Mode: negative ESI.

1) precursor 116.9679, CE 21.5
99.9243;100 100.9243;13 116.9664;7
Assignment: Likely inorganic or metal-containing ion. This scan alone may not settle the call. The spectrum may be mixed. It comes off at 38.6 min.

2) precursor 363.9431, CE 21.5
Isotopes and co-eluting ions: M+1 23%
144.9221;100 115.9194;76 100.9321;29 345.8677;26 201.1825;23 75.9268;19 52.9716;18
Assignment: Likely inorganic or metal-containing ion. This scan alone may not settle the call. It comes off at 38.6 min.

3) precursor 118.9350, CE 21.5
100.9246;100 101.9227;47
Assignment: Likely inorganic or metal-containing ion. This scan alone may not settle the call. The spectrum may be mixed. It comes off at 38.6 min.

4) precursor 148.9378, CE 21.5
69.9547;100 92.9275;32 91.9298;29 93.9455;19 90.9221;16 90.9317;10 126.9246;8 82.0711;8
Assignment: Likely inorganic or metal-containing ion. The spectrum may be mixed. It comes off at 38.6 min.

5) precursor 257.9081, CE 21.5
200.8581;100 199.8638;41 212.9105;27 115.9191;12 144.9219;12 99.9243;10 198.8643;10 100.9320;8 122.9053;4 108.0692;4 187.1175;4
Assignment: Likely inorganic or metal-containing ion. It comes off at 38.6 min.

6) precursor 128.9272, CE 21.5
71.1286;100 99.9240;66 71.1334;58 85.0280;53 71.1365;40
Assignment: Likely inorganic or metal-containing ion. This scan alone may not settle the call. The spectrum may be mixed. It comes off at 38.6 min.

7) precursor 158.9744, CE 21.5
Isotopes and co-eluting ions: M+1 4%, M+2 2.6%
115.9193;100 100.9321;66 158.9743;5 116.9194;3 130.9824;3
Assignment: Likely inorganic or metal-containing ion. It comes off at 38.6 min.

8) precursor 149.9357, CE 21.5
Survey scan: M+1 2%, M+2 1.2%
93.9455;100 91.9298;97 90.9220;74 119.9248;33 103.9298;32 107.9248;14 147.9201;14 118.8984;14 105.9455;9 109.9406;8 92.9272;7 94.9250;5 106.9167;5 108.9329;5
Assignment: Likely inorganic or metal-containing ion. It comes off at 38.6 min.

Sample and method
Species: Solanum lycopersicum
MS platform: Thermo Q Exactive Plus Orbitrap
Preparation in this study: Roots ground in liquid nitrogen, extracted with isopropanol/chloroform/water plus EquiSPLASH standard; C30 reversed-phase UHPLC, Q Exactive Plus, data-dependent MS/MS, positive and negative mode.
Strain: Moneymaker
Material: roots
Extract: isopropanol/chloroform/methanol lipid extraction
Treatment: hypoxia (48 h waterlogging)
Method: C30 reversed phase, negative mode
Study: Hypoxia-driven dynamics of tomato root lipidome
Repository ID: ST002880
